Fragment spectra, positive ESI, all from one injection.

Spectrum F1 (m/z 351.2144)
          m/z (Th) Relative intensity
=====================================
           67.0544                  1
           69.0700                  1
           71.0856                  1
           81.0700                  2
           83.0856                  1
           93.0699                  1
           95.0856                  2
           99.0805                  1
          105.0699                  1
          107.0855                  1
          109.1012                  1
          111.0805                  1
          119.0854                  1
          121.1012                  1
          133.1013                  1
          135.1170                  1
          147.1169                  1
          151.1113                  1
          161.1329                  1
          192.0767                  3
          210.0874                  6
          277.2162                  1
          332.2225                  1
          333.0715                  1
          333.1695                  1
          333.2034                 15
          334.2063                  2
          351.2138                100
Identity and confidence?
Ion formula probably C18H32NaO5+. Retention time: 4.4 min.
Fragment ions: 67.0544 C5H7+; 69.0700 C5H9+; 71.0856 C5H11+; 81.0700 C6H9+; 93.0699 C7H9+; 95.0856 C7H11+; 99.0805 C6H11O+; 105.0699 C8H9+; 107.0855 C8H11+; 109.1012 C8H13+; 111.0805 C7H11O+; 119.0854 C9H11+; 133.1013 C10H13+; 135.1170 C10H15+; 147.1169 C11H15+; 151.1113 C10H15O+; 277.2162 C18H29O2+; 333.2034 C18H30NaO4+; 351.2138 precursor

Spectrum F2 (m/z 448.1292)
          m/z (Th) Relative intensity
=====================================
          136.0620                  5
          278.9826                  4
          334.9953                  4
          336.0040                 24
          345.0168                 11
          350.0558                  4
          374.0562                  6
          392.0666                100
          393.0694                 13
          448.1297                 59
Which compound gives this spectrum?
Reads as metal adduct ion. Retention time: 4.4 min.

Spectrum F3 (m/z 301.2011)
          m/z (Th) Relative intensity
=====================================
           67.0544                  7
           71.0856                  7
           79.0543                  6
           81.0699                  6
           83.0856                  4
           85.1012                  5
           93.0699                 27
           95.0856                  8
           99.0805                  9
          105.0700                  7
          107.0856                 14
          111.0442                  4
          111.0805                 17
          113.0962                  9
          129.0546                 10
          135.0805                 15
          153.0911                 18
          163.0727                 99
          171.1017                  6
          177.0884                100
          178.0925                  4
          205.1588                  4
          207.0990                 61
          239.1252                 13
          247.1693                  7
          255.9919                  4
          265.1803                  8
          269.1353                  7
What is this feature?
Ion formula probably C16H29O5+. A better scan would help confirm this. Much of the strong signal is not assigned to this ion. Retention time: 4.4 min.

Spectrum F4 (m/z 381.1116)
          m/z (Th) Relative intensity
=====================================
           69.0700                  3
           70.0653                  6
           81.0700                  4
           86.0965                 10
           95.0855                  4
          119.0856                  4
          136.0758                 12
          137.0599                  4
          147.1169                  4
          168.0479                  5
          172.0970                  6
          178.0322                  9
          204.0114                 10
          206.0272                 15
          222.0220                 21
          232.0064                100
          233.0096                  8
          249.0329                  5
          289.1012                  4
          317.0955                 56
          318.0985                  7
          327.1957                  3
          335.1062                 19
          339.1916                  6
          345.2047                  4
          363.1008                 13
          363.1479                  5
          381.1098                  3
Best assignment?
C17H21N2O6S+; most likely C17H20N2O6S as [M+H]+. No structure assigned. Retention time: 4.4 min.
Fragment ions: 70.0653 C4H8N+; 86.0965 C5H12N+; 136.0758 C8H10NO+; 168.0479 C8H10NOS+; 172.0970 C8H14NO3+; 178.0322 C9H8NOS+; 204.0114 C10H6NO2S+; 206.0272 C10H8NO2S+; 222.0220 C10H8NO3S+; 232.0064 C11H6NO3S+; 249.0329 C11H9N2O3S+; 289.1012 C15H17N2O2S+; 317.0955 C16H17N2O3S+; 335.1062 C16H19N2O4S+; 363.1008 C17H19N2O5S+; 381.1098 precursor

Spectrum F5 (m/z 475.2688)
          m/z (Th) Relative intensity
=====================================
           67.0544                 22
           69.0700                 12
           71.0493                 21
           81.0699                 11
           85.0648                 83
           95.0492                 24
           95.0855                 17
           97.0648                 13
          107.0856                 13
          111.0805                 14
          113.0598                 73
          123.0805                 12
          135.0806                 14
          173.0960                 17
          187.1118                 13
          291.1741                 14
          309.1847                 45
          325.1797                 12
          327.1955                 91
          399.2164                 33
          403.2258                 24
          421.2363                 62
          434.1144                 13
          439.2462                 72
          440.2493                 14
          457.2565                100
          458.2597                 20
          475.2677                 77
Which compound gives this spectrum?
Composition C27H39O7+; not identified further. Retention time: 4.4 min.
Fragment ions: 67.0544 C5H7+; 69.0700 C5H9+; 71.0493 C4H7O+; 81.0699 C6H9+; 85.0648 C5H9O+; 95.0492 C6H7O+; 95.0855 C7H11+; 97.0648 C6H9O+; 107.0856 C8H11+; 111.0805 C7H11O+; 113.0598 C6H9O2+; 123.0805 C8H11O+; 135.0806 C9H11O+; 173.0960 C12H13O+; 187.1118 C13H15O+; 309.1847 C21H25O2+; 325.1797 C21H25O3+; 327.1955 C21H27O3+; 399.2164 C24H31O5+; 403.2258 C27H31O3+; 421.2363 C27H33O4+; 475.2677 precursor

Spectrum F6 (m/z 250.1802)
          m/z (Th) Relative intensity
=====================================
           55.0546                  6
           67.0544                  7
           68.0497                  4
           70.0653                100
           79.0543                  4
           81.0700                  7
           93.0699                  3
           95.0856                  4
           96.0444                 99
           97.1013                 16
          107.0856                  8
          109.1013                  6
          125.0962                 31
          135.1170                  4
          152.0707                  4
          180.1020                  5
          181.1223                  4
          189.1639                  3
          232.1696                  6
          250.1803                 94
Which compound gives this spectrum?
Tentatively 1-(2,3-dihydro-1H-pyrrol-1-yl)-2-methyldec-8-ene-1,3-dione, CC=CCCCCC(=O)C(C)C(=O)N1C=CCC1 (C15H23NO2, [M+H]+). Retention time: 4.4 min.
Fragment ions: 55.0546 C4H7+; 67.0544 C5H7+; 68.0497 C4H6N+; 70.0653 C4H8N+; 81.0700 C6H9+; 95.0856 C7H11+; 96.0444 C5H6NO+; 97.1013 C7H13+; 107.0856 C8H11+; 109.1013 C8H13+; 125.0962 C8H13O+; 180.1020 C10H14NO2+; 181.1223 C11H17O2+; 232.1696 C15H22NO+; 250.1803 precursor
Possible structures for C15H23NO2 [M+H]+ (probability): 0.51 1-(2,3-dihydro-1H-pyrrol-1-yl)-2-methyldec-8-ene-1,3-dione, CC=CCCCCC(=O)C(C)C(=O)N1C=CCC1; 0.49 none of these

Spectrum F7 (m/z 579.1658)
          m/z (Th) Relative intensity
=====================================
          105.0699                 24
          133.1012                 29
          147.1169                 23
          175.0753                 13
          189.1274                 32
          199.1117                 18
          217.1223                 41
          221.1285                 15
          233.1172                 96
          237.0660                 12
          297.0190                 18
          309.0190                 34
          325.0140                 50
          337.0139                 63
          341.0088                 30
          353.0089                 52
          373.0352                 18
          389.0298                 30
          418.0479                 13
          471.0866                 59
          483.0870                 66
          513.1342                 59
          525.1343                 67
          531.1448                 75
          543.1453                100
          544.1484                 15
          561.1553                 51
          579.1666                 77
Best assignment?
Precursor loses H2O to 561.1553, 2 H2O to 543.1453, 3 H2O to 525.1343. Tentative formulas, best first: C34H27O9+ (score 0.87, explains 94%). Under C34H27O9+: fragment formulas: 561.1553 C34H25O8+, 543.1453 C34H23O7+, 531.1448 C33H23O7+, 525.1343 C34H21O6+, 513.1342 C33H21O6+, 233.1172 C14H17O3+, 217.1223 C14H17O2+, 199.1117 C14H15O+, 175.0753 C11H11O2+, 147.1169 C11H15+, 133.1012 C10H13+, 105.0699 C8H9+. Retention time: 4.4 min.

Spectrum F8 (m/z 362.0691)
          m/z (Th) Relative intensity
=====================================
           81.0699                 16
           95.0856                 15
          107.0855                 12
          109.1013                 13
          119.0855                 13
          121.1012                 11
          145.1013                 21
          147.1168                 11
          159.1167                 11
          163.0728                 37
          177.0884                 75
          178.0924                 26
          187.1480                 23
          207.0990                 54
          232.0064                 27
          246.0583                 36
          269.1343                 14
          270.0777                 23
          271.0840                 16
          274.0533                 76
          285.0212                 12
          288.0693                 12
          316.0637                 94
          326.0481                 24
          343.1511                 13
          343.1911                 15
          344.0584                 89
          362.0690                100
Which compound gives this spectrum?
Likely iron adduct ion: FeC16H20NO5+. Retention time: 4.4 min.

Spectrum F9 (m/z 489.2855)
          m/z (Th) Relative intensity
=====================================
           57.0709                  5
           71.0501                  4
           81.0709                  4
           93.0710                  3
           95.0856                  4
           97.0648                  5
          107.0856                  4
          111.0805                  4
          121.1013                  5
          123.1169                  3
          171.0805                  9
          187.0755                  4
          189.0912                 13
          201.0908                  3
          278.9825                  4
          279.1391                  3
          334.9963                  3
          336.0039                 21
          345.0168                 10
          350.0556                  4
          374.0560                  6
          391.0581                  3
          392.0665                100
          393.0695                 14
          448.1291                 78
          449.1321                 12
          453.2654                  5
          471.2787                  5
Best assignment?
Ion formula probably C28H41O7+. A better scan would help confirm this. Much of the strong signal is not assigned to this ion. Retention time: 4.4 min.

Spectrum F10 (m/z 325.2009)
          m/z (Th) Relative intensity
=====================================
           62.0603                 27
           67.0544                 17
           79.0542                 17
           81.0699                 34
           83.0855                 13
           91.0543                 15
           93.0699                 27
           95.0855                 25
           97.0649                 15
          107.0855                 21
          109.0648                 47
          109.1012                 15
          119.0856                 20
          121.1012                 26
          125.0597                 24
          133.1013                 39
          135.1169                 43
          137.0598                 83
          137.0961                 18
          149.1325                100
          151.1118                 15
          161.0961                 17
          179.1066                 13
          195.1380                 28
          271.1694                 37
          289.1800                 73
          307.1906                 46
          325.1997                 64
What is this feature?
C18H29O5+; most likely C18H28O5 as [M+H]+. No structure assigned. Retention time: 4.4 min.
Fragment ions: 67.0544 C5H7+; 79.0542 C6H7+; 81.0699 C6H9+; 83.0855 C6H11+; 91.0543 C7H7+; 93.0699 C7H9+; 95.0855 C7H11+; 97.0649 C6H9O+; 107.0855 C8H11+; 109.0648 C7H9O+; 109.1012 C8H13+; 119.0856 C9H11+; 125.0597 C7H9O2+; 133.1013 C10H13+; 135.1169 C10H15+; 137.0598 C8H9O2+; 137.0961 C9H13O+; 149.1325 C11H17+; 151.1118 C10H15O+; 161.0961 C11H13O+; 179.1066 C11H15O2+; 195.1380 C12H19O2+; 271.1694 C18H23O2+; 289.1800 C18H25O3+; 307.1906 C18H27O4+; 325.1997 precursor

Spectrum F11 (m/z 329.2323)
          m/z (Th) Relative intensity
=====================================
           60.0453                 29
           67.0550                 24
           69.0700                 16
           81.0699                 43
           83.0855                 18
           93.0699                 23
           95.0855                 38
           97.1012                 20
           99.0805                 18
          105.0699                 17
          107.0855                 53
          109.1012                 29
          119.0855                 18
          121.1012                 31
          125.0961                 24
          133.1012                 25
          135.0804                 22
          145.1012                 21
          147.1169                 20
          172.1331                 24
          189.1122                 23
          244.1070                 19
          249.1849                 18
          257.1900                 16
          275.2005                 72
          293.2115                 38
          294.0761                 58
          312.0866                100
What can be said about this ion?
C18H33O5+; most likely C18H32O5 as [M+H]+. No structure assigned. Retention time: 4.4 min.
Fragment ions: 67.0550 C5H7+; 69.0700 C5H9+; 81.0699 C6H9+; 83.0855 C6H11+; 93.0699 C7H9+; 95.0855 C7H11+; 97.1012 C7H13+; 99.0805 C6H11O+; 105.0699 C8H9+; 107.0855 C8H11+; 109.1012 C8H13+; 119.0855 C9H11+; 125.0961 C8H13O+; 133.1012 C10H13+; 135.0804 C9H11O+; 145.1012 C11H13+; 147.1169 C11H15+; 189.1122 C9H17O4+; 249.1849 C16H25O2+; 257.1900 C18H25O+; 275.2005 C18H27O2+; 293.2115 C18H29O3+

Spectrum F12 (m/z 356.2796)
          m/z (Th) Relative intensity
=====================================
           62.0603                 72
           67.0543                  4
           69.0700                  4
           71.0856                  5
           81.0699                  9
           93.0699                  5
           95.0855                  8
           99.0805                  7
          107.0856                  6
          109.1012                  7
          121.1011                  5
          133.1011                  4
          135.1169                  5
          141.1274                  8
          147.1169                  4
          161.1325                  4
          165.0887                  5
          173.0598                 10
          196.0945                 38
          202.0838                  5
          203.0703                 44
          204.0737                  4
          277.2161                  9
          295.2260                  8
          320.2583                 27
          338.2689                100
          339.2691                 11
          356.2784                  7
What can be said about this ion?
A weak lead: NAE 18:2;O2, C20H37NO4, [M+H]+. Retention time: 4.4 min.
Fragment ions: 62.0603 C2H8NO+; 67.0543 C5H7+; 71.0856 C5H11+; 81.0699 C6H9+; 93.0699 C7H9+; 95.0855 C7H11+; 99.0805 C6H11O+; 107.0856 C8H11+; 109.1012 C8H13+; 135.1169 C10H15+; 141.1274 C9H17O+; 161.1325 C12H17+; 277.2161 C18H29O2+; 295.2260 C18H31O3+; 320.2583 C20H34NO2+; 338.2689 C20H36NO3+; 356.2784 precursor

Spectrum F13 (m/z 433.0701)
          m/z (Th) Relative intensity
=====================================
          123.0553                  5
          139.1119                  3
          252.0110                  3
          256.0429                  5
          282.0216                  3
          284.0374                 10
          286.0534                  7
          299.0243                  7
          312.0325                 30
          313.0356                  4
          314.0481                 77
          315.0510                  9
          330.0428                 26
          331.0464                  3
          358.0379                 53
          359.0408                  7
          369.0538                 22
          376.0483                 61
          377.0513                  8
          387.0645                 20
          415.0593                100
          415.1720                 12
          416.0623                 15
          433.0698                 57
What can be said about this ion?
Likely iron adduct ion: FeC18H21N2O7+. Retention time: 4.5 min.

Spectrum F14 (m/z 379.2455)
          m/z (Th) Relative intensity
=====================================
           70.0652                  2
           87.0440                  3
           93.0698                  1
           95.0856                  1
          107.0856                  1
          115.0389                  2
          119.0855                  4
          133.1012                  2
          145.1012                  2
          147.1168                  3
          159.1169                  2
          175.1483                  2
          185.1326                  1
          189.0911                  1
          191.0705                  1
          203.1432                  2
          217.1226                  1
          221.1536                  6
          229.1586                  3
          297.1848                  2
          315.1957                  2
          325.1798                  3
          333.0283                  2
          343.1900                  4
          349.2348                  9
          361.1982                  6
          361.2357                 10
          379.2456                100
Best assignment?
Precursor loses H2O to 361.2357, CH2O to 349.2348. By mass alone: 159.1169 C12H15+, 147.1168 C11H15+, 145.1012 C11H13+, 133.1012 C10H13+, 119.0855 C9H11+, 115.0389 C5H7O3+, 107.0856 C8H11+, 95.0856 C7H11+, 93.0698 C7H9+, 87.0440 C4H7O2+, 70.0652 C4H8N+. Often a marker: 70.0652 (proline immonium); isomers are possible. Retention time: 4.5 min.

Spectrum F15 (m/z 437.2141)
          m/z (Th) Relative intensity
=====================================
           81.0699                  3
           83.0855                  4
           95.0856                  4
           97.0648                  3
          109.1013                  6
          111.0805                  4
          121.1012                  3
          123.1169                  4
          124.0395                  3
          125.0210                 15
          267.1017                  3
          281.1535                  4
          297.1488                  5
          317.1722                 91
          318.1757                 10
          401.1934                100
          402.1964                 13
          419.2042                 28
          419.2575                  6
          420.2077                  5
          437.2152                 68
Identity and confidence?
Ion formula probably C21H34NaO8+. Retention time: 4.5 min.
Fragment ions: 109.1013 C8H13+; 111.0805 C7H11O+; 125.0210 C4H6NaO3+; 297.1488 C19H21O3+; 317.1722 C17H26NaO4+; 419.2042 C21H32NaO7+; 437.2152 precursor

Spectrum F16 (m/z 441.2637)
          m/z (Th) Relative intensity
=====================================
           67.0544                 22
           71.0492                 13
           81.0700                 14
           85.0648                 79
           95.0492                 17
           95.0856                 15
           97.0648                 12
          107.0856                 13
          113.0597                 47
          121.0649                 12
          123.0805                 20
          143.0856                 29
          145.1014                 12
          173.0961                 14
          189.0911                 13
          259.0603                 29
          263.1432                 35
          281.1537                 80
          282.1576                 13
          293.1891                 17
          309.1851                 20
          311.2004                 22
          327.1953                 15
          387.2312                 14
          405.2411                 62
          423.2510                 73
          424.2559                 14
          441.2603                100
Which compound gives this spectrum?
Precursor loses 3 H2O to 387.2312. By mass alone: 145.1014 C11H13+, 143.0856 C11H11+, 123.0805 C8H11O+, 121.0649 C8H9O+, 113.0597 C6H9O2+, 107.0856 C8H11+, 97.0648 C6H9O+, 95.0856 C7H11+, 95.0492 C6H7O+, 85.0648 C5H9O+, 81.0700 C6H9+, 71.0492 C4H7O+, 67.0544 C5H7+. Retention time: 4.5 min.

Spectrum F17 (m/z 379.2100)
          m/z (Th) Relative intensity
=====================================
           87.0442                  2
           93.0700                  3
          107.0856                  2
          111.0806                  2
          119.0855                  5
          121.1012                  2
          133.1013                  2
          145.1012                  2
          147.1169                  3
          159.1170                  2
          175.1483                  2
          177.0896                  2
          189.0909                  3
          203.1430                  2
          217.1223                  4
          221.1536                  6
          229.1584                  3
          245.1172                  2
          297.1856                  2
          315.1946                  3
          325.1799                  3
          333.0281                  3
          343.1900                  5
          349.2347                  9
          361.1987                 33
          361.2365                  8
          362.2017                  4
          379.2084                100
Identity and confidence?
Precursor loses H2O to 361.1987, 2 H2O to 343.1900. By mass alone: 159.1170 C12H15+, 147.1169 C11H15+, 145.1012 C11H13+, 133.1013 C10H13+, 119.0855 C9H11+, 111.0806 C7H11O+, 107.0856 C8H11+, 93.0700 C7H9+, 87.0442 C4H7O2+. Retention time: 4.5 min.

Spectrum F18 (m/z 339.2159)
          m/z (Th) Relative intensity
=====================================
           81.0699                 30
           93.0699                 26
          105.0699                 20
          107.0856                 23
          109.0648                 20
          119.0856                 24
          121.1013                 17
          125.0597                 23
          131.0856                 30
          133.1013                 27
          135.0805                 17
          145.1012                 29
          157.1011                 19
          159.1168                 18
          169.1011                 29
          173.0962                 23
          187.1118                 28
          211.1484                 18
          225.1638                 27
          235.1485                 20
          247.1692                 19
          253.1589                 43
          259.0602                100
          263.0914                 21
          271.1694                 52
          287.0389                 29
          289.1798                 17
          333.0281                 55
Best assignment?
C19H31O5+; most likely C19H30O5 as [M+H]+. No structure assigned. Retention time: 4.5 min.
Fragment ions: 81.0699 C6H9+; 93.0699 C7H9+; 105.0699 C8H9+; 107.0856 C8H11+; 109.0648 C7H9O+; 119.0856 C9H11+; 125.0597 C7H9O2+; 131.0856 C10H11+; 133.1013 C10H13+; 135.0805 C9H11O+; 145.1012 C11H13+; 157.1011 C12H13+; 159.1168 C12H15+; 169.1011 C13H13+; 173.0962 C12H13O+; 211.1484 C16H19+; 225.1638 C17H21+; 235.1485 C18H19+; 247.1692 C16H23O2+; 253.1589 C18H21O+; 271.1694 C18H23O2+; 289.1798 C18H25O3+

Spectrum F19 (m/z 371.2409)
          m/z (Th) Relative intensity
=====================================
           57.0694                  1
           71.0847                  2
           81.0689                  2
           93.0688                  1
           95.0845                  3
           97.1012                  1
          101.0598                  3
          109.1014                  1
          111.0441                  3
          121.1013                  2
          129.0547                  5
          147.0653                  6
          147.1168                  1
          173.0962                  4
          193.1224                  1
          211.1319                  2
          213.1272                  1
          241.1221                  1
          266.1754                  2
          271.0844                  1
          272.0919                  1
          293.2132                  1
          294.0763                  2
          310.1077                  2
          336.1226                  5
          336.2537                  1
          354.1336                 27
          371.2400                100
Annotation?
By mass alone: 147.0653 C6H11O4+, 129.0547 C6H9O3+, 111.0441 C6H7O2+, 101.0598 C5H9O2+. Retention time: 4.5 min.

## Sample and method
Sample origin: Alternaria
Acquired on: Q Exactive
Preparation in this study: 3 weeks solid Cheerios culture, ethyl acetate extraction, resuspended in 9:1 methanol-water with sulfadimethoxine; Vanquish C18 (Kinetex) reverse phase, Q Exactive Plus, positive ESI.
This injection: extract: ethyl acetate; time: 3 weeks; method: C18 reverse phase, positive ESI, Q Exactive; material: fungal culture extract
Title: Chemical and Genetic Fungal Diversity
Tags: LCMS, ALTERNARIA
